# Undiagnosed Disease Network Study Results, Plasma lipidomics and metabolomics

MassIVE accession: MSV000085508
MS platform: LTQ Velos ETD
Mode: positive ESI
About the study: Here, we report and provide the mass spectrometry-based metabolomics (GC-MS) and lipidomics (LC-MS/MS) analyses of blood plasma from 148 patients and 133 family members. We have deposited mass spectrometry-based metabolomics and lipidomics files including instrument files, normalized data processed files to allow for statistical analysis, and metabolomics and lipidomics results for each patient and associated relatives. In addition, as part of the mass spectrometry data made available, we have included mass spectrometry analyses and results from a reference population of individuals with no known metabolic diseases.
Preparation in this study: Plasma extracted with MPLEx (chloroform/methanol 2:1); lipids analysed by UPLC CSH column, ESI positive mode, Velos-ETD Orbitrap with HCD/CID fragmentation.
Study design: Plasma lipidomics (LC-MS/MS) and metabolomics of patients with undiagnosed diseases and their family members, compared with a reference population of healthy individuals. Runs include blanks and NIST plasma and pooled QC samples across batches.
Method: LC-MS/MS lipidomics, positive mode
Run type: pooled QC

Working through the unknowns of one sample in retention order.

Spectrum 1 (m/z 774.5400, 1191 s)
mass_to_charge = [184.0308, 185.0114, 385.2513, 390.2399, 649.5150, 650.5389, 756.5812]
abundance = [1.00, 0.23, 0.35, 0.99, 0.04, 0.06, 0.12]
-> Ion formula probably C45H77NO7P+. This scan alone may not settle the call.
Annotated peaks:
  390.2399: C19H37NO5P+

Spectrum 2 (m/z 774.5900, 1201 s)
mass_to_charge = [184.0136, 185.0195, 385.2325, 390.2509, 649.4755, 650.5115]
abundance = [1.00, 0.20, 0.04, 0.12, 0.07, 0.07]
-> Ion formula probably C46H80NO8+. This scan alone may not settle the call. Some main peaks are unassigned, so the spectrum may be mixed.

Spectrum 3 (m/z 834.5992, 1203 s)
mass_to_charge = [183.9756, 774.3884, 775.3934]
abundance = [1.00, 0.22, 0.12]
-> Ion formula probably C48H85NO8P+. This scan alone may not settle the call.

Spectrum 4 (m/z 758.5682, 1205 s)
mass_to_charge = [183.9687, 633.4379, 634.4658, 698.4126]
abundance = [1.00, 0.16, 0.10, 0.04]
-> Ion formula probably C42H81NO8P+. This scan alone may not settle the call. Some main peaks are unassigned, so the spectrum may be mixed.

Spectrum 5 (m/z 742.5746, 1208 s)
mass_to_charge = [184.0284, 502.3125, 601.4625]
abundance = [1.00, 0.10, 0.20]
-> Ion formula probably C42H81NO7P+. This scan alone may not settle the call.
Annotated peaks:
  184.0284: C8H9O3P+•

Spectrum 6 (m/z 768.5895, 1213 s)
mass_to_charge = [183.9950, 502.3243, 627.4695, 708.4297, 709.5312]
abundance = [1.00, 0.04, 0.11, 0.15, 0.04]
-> A weak lead: PC 36:2, C44H84NO8P, [M+H-H2O]+.

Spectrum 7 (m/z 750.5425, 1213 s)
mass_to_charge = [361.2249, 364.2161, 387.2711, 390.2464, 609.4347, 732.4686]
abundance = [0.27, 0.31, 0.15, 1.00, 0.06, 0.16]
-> A weak lead: PE 38:4, C43H78NO8P, [M+H-H2O]+. This scan alone may not settle the call.
Annotated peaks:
  364.2161: C21H33O3P+•
  361.2249: C21H31NO4+•

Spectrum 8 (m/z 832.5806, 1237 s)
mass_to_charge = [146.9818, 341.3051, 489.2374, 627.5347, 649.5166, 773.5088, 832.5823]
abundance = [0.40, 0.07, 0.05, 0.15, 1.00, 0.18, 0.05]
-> A weak lead: PC 38:4, C46H84NO8P, [M+Na]+.
Annotated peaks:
  832.5823: C46H84NNaO8P+ (precursor)
  773.5088: C43H75NaO8P+ loss of C3H9N
  627.5347: C41H71O4+
  489.2374: C25H39NaO6P+
  341.3051: C21H41O3+
  146.9818: C2H5NaO4P+

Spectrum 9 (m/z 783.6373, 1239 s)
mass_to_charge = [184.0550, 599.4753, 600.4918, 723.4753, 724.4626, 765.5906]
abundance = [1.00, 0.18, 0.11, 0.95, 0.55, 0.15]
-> Ion formula probably C45H88N2O6P+. This scan alone may not settle the call. Some main peaks are unassigned, so the spectrum may be mixed.

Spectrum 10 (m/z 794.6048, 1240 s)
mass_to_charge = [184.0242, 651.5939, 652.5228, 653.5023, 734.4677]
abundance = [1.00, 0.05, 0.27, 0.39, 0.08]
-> Ion formula probably C46H85NO7P+. This scan alone may not settle the call.

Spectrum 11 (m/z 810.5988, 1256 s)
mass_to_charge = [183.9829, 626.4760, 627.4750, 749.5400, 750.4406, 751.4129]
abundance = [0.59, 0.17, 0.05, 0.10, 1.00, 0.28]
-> Ion formula probably C46H85NO8P+. This scan alone may not settle the call. Some main peaks are unassigned, so the spectrum may be mixed.

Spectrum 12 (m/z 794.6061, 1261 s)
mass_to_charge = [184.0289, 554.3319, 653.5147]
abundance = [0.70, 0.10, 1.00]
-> Ion formula probably C46H85NO7P+. This scan alone may not settle the call.
Annotated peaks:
  653.5147: C38H72NO5P+•
  184.0289: C8H9O3P+•

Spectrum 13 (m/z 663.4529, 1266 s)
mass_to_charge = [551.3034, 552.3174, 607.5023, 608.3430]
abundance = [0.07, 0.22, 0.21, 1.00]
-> The ion is C42H64O4P+. This scan alone may not settle the call. Some main peaks are unassigned, so the spectrum may be mixed.

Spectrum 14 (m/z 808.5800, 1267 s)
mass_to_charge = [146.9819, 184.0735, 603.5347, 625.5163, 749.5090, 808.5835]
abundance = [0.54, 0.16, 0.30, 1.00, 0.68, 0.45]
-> Ion formula probably C44H84NNaO8P+. Class: Glycerophospholipids.
Annotated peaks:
  808.5835: C44H84NNaO8P+ (precursor)
  749.5090: C41H75NaO8P+ loss of C3H9N
  603.5347: C39H71O4+
  146.9819: C2H5NaO4P+

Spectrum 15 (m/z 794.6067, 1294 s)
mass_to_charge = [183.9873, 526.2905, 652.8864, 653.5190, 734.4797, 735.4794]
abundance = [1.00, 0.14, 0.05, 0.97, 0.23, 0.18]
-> Ion formula probably C46H85NO7P+. This scan alone may not settle the call.

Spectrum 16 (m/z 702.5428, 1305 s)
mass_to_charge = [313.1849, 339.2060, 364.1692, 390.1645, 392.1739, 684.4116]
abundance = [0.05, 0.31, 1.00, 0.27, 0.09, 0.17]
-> Ion formula probably C39H77NO7P+. This scan alone may not settle the call.

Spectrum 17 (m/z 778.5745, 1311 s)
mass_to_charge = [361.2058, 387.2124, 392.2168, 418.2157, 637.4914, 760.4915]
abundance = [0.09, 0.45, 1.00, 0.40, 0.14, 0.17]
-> Ion formula probably C45H81NO7P+.

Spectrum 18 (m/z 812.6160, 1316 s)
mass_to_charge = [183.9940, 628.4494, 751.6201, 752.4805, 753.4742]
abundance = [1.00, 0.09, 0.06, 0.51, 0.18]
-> A weak lead: PC 38:3, C46H86NO8P, [M+H]+.

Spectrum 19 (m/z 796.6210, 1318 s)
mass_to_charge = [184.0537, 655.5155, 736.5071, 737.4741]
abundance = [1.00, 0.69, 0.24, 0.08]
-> Ion formula probably C46H87NO7P+.

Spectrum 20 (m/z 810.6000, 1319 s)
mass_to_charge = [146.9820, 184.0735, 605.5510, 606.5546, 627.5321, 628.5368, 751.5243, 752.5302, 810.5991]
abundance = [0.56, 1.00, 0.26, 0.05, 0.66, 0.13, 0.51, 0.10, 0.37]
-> The ion is C44H86NNaO8P+. This scan alone may not settle the call.
Annotated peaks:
  810.5991: C44H86NNaO8P+ (precursor)
  751.5243: C41H77NaO8P+ loss of C3H9N
  627.5321: C39H72NaO4+ loss of C5H14NO4P
  605.5510: C39H73O4+
  146.9820: C2H5NaO4P+

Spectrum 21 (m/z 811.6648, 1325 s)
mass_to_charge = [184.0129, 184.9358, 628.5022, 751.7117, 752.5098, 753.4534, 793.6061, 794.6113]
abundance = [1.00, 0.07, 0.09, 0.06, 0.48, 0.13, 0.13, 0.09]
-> Likely the lipid SM 42:3;O2 (C47H91N2O6P, [M+H]+). This scan alone may not settle the call.

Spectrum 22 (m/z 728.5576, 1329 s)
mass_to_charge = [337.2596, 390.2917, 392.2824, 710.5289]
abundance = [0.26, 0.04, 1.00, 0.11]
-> A weak lead: PE 36:1, C41H80NO8P, [M+H-H2O]+.
